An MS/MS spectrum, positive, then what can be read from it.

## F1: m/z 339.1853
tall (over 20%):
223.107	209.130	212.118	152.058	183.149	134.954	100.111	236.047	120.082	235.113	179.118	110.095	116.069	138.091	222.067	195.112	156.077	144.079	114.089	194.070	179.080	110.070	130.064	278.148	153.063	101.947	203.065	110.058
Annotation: By mass alone: 116.069 C5H10NO2+, 100.111 C6H14N+. Retention 5.8 min.

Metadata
Species: Photorhabdus or Xenorhabdus
Acquired on: impact
Preparation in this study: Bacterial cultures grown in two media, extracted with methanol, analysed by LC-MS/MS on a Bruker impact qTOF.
Material: bacterial culture extract
Extract: methanol
Method: Bruker impact qTOF LC-MS/MS
Dataset: PhotoXeno Thai screen
Keywords: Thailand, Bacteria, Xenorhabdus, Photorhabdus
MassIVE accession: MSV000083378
